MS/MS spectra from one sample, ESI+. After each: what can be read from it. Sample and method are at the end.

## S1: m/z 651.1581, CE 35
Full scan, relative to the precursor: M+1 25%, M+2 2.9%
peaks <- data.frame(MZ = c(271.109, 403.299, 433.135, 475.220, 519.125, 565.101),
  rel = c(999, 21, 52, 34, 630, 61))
The ion is C29H31O17+. A better scan would help confirm this. Much of the strong signal is not assigned to this ion. It comes off at 3315 s.

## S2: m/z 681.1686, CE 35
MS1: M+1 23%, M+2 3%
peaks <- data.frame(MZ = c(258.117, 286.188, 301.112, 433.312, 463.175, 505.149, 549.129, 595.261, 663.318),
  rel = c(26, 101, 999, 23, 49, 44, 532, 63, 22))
Candidate ion formulas, none certain: C34H30N2NaO12+ 0.13. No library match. It comes off at 3198 s.

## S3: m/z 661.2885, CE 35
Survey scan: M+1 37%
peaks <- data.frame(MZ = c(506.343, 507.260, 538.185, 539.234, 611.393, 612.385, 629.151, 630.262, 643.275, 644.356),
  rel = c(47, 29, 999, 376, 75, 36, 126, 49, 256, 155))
Candidate ion formulas, none certain: C38H42N2NaO7+ 0.72. The first would be C38H42N2O7 as [M+Na]+. Under C38H42N2NaO7+: fragment formulas: 643.275 C38H40N2NaO6+, 539.234 C36H31N2O3+. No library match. It comes off at 3264 s.

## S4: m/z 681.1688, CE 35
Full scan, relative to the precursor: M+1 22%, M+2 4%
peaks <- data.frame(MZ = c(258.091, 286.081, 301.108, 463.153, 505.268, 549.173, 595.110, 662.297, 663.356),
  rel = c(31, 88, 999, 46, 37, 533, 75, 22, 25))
Candidate ion formulas, none certain: C34H30N2NaO12+ 0.46. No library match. It comes off at 3146 s.

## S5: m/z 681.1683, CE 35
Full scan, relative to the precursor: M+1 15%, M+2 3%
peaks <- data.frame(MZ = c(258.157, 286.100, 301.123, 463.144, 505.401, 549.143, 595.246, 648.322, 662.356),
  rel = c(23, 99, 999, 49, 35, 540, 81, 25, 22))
Candidate ion formulas, none certain: C34H30N2NaO12+ 0.41. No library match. It comes off at 3174 s.

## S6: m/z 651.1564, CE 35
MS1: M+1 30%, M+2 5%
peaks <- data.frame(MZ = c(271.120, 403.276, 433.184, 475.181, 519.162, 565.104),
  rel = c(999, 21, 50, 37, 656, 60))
The ion is C29H31O17+. A better scan would help confirm this. It comes off at 3208 s.

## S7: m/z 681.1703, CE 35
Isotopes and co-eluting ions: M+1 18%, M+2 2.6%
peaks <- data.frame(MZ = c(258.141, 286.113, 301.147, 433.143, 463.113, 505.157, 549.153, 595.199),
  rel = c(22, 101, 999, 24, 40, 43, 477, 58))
Candidate ion formulas, none certain: C36H29N2O12+ 0.12. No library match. It comes off at 3222 s.

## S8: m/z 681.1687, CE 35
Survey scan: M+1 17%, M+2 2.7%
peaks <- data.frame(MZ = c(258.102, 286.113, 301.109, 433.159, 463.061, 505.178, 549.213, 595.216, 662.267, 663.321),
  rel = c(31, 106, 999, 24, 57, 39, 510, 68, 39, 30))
Ion formula probably C30H33O18+. A better scan would help confirm this. It comes off at 3251 s.

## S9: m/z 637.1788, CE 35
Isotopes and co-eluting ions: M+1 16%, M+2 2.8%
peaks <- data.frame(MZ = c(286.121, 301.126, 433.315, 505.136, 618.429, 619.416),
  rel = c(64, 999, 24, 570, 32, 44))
Neutral losses: C5H8O4 to 505.136. Candidate ion formulas, none certain: C33H30N2NaO10+ 0.40. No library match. It comes off at 3154 s.

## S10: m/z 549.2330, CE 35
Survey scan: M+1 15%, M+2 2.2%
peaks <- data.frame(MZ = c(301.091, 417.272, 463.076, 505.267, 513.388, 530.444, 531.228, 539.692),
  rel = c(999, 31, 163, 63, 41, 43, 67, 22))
Candidate ion formulas, none certain: C22H38N4O10P+ 0.25. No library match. It comes off at 3285 s.

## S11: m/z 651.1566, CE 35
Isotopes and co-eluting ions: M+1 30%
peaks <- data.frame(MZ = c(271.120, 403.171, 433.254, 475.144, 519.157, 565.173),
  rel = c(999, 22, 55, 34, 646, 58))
The ion is C29H31O17+. A better scan would help confirm this. It comes off at 3205 s.

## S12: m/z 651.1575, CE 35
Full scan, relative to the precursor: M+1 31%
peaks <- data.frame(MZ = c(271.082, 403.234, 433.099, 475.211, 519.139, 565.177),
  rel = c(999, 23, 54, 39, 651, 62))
Candidate ion formulas, none certain: C26H35O17S+ 0.26. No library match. It comes off at 3129 s.

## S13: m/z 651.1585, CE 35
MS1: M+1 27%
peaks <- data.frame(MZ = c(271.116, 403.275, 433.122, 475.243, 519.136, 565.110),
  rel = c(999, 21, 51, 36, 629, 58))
The ion is C29H31O17+. A better scan would help confirm this. It comes off at 3312 s.

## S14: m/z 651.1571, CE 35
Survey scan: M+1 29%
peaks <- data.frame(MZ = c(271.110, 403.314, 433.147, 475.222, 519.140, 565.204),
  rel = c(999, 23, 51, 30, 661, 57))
The ion is C29H31O17+. A better scan would help confirm this. It comes off at 3210 s.

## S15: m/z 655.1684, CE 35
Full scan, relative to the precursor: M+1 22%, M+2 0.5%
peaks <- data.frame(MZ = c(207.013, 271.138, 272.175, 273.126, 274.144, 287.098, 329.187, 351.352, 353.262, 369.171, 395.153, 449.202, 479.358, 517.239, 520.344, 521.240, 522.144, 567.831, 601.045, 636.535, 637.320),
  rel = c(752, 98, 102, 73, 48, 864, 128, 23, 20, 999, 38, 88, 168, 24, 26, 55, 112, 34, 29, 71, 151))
Candidate ion formulas, none certain: C36H28N2NaO9+ 0.18. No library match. It comes off at 3213 s.

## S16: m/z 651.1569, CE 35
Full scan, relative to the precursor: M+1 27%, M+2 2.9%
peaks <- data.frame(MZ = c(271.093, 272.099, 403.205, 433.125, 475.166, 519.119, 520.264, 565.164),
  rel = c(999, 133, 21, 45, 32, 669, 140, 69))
The ion is C29H31O17+. A better scan would help confirm this. Much of the strong signal is not assigned to this ion. It comes off at 3320 s.

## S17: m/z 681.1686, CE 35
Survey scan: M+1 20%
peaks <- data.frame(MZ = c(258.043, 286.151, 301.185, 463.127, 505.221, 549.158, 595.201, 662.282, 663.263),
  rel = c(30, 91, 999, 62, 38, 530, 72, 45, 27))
Ion formula probably C30H33O18+. A better scan would help confirm this. Much of the strong signal is not assigned to this ion. It comes off at 3253 s.

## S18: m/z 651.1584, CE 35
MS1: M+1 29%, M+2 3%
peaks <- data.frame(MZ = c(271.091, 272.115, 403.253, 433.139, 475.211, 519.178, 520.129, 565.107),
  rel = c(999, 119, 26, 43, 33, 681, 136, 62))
The ion is C29H31O17+. A better scan would help confirm this. Much of the strong signal is not assigned to this ion. It comes off at 3219 s.

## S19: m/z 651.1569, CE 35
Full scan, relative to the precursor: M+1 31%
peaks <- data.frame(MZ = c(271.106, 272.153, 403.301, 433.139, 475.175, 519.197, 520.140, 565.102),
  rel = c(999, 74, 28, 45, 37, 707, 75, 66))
The ion is C29H31O17+. A better scan would help confirm this. Much of the strong signal is not assigned to this ion. It comes off at 3198 s.

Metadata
Listed for the study as a whole: Petroselinum crispum, blank sample
Acquired on: LTQ-FT (Thermo Fisher Scientific)
Run details: organism: Petroselinum crispum; tissue: shoot; cultivar: Paramount; treatment: cultivation shelf grown
Data set: LC-MS analysis of parsley
Repository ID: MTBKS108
